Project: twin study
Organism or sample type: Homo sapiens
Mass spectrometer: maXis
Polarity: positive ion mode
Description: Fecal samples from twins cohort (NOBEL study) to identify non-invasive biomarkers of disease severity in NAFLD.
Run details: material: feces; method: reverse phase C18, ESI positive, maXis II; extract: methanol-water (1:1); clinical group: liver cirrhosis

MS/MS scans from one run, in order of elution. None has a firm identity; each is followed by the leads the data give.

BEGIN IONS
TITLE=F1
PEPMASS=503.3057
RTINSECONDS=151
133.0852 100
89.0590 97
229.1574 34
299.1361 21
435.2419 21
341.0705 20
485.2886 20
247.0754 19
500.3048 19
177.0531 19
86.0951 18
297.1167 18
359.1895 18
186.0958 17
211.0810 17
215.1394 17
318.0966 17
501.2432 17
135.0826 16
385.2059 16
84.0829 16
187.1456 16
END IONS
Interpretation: Losses from the precursor: C5H8 to 435.2419. By mass alone: 89.0590 C4H9O2+, 86.0951 C5H12N+. Possible markers: 89.0590 (polyethylene glycol unit), 86.0951 (leucine or isoleucine immonium). No formula scored well. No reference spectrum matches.

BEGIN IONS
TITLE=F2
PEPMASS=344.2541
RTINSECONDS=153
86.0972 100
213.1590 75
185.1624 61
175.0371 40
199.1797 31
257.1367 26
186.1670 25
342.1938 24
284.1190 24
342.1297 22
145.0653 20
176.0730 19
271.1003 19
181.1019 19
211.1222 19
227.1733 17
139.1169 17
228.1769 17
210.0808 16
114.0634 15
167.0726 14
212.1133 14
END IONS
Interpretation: Best ion formula, uncertain: C17H34N3O4+. A better scan would help confirm this.

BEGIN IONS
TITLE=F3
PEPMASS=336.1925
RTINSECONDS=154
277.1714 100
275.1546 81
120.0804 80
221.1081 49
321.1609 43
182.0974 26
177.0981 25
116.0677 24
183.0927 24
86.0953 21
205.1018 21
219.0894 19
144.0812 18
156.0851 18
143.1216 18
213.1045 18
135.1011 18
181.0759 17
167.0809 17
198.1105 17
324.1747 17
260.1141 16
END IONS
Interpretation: Composition C17H26N3O4+; not identified further. A better scan would help confirm this.

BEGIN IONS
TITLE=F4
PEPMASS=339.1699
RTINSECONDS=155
339.1684 100 precursor
277.1707 23 C19H21N2+ (loss of CH2O3)
337.1572 14
275.1520 12 C19H19N2+ (loss of CH2O2 + H2O)
321.1630 8
89.0600 8
86.0970 8 C5H12N+
278.1729 7
180.1003 7 C10H14NO2+
120.0791 6
84.0810 6 C5H10N+
219.0907 6 C15H11N2+
133.0832 6
183.1011 5 C10H15O3+
235.1264 5
169.0755 5 C11H9N2+
214.1089 5 C13H14N2O+•
215.1429 4 C15H19O+
124.0724 4
197.1066 4 C13H13N2+
136.0783 4
157.1228 4 C9H17O2+
END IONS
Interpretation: Likely formula C20H22N2O3 ([M+H]+, ion C20H23N2O3+). Estimated probability 0.76.

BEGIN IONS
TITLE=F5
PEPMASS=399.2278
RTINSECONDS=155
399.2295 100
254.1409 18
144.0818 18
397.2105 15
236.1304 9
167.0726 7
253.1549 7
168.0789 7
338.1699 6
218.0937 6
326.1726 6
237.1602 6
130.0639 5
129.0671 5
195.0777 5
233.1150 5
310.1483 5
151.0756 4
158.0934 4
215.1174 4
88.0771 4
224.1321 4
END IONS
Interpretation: By mass alone: 151.0756 C9H11O2+, 130.0639 C9H8N+. Possible markers: 130.0639 (indole methylene). No formula scored well. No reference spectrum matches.

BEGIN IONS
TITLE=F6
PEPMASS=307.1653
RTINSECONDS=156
164.0708 100 C9H10NO2+
136.0759 84 C8H10NO+
138.0913 60 C8H12NO+
124.0743 36 C7H10NO+
152.0685 25
182.0784 23
126.0914 17 C7H12NO+
307.1635 15 precursor
165.0743 15
123.0418 13
191.0676 12
261.0971 12 C14H15NO4+•
100.0725 11
166.0898 11
115.0551 8
137.0767 8
292.1695 6
305.1642 6
291.1612 6
289.0689 5
289.1545 5 C16H21N2O3+ (loss of H2O)
152.1951 5
END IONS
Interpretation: Best ion formula, uncertain: C16H23N2O4+. A better scan would help confirm this. Estimated probability 0.78.

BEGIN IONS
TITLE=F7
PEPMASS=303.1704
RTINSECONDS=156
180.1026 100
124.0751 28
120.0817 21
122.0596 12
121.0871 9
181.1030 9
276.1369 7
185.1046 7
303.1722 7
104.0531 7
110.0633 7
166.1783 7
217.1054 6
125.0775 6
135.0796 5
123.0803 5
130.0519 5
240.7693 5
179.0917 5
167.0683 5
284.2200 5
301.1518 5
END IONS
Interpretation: Best ion formula, uncertain: C17H23N2O3+. A better scan would help confirm this.

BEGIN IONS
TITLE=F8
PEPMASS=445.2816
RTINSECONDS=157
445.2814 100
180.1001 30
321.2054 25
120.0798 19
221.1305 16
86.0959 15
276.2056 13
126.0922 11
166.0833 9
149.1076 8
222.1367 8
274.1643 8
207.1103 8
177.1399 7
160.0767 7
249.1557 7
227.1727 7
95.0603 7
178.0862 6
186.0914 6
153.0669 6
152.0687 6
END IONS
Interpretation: By mass alone: 120.0798 C8H10N+, 95.0603 C5H7N2+, 86.0959 C5H12N+. Possible markers: 120.0798 (phenylalanine immonium), 86.0959 (leucine or isoleucine immonium). Ranked ion formulas (unconfirmed): C22H42N2O5P+ 0.25. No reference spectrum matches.

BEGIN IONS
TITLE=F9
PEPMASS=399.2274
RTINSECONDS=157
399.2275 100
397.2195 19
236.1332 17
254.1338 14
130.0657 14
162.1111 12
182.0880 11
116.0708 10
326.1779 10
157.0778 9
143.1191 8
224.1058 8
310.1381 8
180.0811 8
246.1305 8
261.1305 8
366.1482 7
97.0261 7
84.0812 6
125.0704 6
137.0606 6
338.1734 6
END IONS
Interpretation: By mass alone: 130.0657 C9H8N+, 116.0708 C5H10NO2+, 84.0812 C5H10N+. Possible markers: 130.0657 (indole methylene), 84.0812 (lysine or pipecolate immonium). No formula scored well. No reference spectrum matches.

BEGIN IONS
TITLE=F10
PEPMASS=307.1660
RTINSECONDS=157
164.0697 100 C9H10NO2+
182.0812 54 C9H12NO3+
136.0774 33
124.0755 30 C7H10NO+
138.0916 30 C8H12NO+
307.1669 24 precursor
184.0945 18
166.0862 18 C9H12NO2+
289.1558 16
165.0727 16
152.0687 13
126.0895 13
180.1055 10
181.1070 9
305.1468 8
244.1289 7
231.1150 6
292.1694 6
116.0718 6
167.0907 6
303.1748 6
293.1177 5
END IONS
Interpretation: Best ion formula, uncertain: C16H23N2O4+. A better scan would help confirm this. Estimated probability 0.79.

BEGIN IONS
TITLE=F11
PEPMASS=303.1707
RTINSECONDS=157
180.1020 100 C10H14NO2+
124.0767 41
177.1449 18
86.0968 16 C5H12N+
181.1084 16
181.1209 15 C11H17O2+
209.1158 15 C12H17O3+ (loss of C5H6N2)
287.1323 14
121.0890 13 C8H11N+•
107.0459 13
165.0682 12 C13H9+
217.0945 11
284.1115 10
266.1214 10
145.0759 9 C9H9N2+
265.1296 9
82.0270 9
123.0447 9
236.0709 9
232.0644 8
120.0779 8
143.0478 8 C10H7O+
END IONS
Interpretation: Best ion formula, uncertain: C17H23N2O3+. A better scan would help confirm this. Estimated probability 0.82.

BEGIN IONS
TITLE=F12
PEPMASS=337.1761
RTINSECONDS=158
182.0809 100 C9H12NO3+
164.0705 56 C9H10NO2+
136.0753 16 C8H10NO+
183.0838 11
124.0755 8 C7H10NO+
335.1875 4
165.0728 2
81.0572 2
335.1568 2
END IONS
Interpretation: Best ion formula, uncertain: C17H25N2O5+. This ion alone may not settle the call. Estimated probability 0.59.

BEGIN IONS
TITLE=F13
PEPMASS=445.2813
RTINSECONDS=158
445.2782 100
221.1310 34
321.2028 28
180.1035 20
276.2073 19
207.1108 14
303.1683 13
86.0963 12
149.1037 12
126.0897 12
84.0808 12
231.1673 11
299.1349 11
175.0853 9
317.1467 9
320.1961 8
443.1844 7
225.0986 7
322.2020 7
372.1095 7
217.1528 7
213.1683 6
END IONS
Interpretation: By mass alone: 86.0963 C5H12N+, 84.0808 C5H10N+. Possible markers: 86.0963 (leucine or isoleucine immonium), 84.0808 (lysine or pipecolate immonium). No formula scored well. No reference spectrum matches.

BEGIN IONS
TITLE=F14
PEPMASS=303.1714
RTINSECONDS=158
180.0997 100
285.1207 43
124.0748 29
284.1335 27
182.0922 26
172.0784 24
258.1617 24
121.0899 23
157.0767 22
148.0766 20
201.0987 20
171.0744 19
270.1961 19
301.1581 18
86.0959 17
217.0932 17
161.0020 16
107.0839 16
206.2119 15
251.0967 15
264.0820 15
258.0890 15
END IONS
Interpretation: Best ion formula, uncertain: C17H23N2O3+. A better scan would help confirm this. Much of the strong signal is not assigned to this ion.

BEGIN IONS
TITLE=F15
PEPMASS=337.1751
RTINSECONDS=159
182.0809 100 C9H12NO3+
164.0704 42 C9H10NO2+
183.0833 14
124.0740 9
136.0744 8 C8H10NO+
165.0731 6
335.1691 4
335.1399 3
166.0864 2
126.0910 2
180.0996 2
END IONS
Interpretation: Best ion formula, uncertain: C17H25N2O5+. This ion alone may not settle the call. Estimated probability 0.58.

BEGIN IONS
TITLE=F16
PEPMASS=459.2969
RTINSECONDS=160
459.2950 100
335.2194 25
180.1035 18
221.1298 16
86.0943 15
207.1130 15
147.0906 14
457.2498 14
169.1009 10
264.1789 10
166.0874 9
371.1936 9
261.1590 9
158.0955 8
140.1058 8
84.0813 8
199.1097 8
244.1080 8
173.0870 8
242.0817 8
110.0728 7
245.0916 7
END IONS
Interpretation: By mass alone: 169.1009 C13H13+, 158.0955 C11H12N+, 147.0906 C9H11N2+, 84.0813 C5H10N+. Possible markers: 84.0813 (lysine or pipecolate immonium). No formula scored well. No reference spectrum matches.

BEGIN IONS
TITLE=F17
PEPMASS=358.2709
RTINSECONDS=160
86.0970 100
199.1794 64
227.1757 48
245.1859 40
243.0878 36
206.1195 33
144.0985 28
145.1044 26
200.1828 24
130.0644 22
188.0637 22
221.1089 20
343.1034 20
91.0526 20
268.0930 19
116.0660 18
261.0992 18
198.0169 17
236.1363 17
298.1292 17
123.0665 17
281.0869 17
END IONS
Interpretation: Best ion formula, uncertain: C18H36N3O4+. A better scan would help confirm this. Much of the strong signal is not assigned to this ion.

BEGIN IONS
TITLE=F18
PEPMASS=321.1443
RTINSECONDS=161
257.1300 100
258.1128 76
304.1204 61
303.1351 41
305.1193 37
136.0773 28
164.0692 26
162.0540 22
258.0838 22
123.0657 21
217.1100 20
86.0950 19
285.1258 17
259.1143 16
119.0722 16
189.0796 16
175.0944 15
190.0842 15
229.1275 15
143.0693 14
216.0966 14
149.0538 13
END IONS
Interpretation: Best ion formula, uncertain: C16H21N2O5+. A better scan would help confirm this.

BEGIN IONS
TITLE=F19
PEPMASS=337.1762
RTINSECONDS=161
182.0808 100 C9H12NO3+
164.0701 56 C9H10NO2+
136.0744 17 C8H10NO+
124.0751 15 C7H10NO+
183.0850 10
125.0810 4
96.0807 4
335.1906 3
165.0744 3
137.0790 2
337.1765 2 precursor
END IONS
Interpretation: Best ion formula, uncertain: C17H25N2O5+. This ion alone may not settle the call. Estimated probability 0.80.

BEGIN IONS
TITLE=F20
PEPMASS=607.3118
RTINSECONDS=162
343.1642 100 C19H23N2O4+
607.3102 44 precursor
344.1657 20
164.0724 16
136.0743 14 C8H10NO+
89.0590 13
133.0880 13
210.1135 12 C14H14N2+•
120.0838 11
86.0957 11 C5H12N+
211.1245 10
224.1310 9
180.1030 8
331.1732 7
359.1689 7 C18H23N4O4+
209.1045 7
269.1339 7 C9H21N2O7+
270.1319 6 C13H20NO5+
605.4337 6
261.1071 6 C10H17N2O6+
225.1354 6
303.1631 6
END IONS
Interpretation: Best ion formula, uncertain: C33H43N4O7+. A better scan would help confirm this. Estimated probability 0.72.

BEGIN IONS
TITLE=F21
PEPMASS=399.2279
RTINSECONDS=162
399.2284 100 precursor
254.1386 15 C13H20NO4+
156.0811 7 C11H10N+
130.0619 6
144.0798 5 C10H10N+
397.2085 5
182.0992 4
219.1036 4 C16H13N+•
308.1603 4
224.1403 4 C13H20O3+•
145.0654 4
145.0979 4
338.1733 4 C21H24NO3+ (loss of C2H7NO)
222.1113 4 C12H16NO3+
282.0981 4 C16H14N2O3+•
158.0953 3 C11H12N+
220.1043 3
256.1557 3 C16H20N2O+•
368.1999 3
121.0648 3 C8H9O+
143.0746 3
105.0681 3
END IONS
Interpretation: Best ion formula, uncertain: C23H31N2O4+. Estimated probability 0.53.

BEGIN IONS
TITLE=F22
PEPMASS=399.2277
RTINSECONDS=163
399.2269 100 precursor
254.1367 26 C13H20NO4+
144.0798 15 C10H10N+
397.2086 14
130.0663 13
306.1479 9 C20H20NO2+ (loss of C3H11NO2)
137.0582 7 C8H9O2+
156.0809 7 C11H10N+
206.0960 7 C15H12N+
181.0862 7 C10H13O3+
180.0754 7
308.1642 7 C20H22NO2+ (loss of C3H9NO2)
124.0750 6 C7H10NO+
234.1281 6 C17H16N+
338.1822 6
163.0565 6
152.1092 6
195.1024 6 C14H13N+•
117.0792 6
167.0748 6
210.1065 6
86.0968 5 C5H12N+
END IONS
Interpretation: Best ion formula, uncertain: C23H31N2O4+. Estimated probability 0.55.
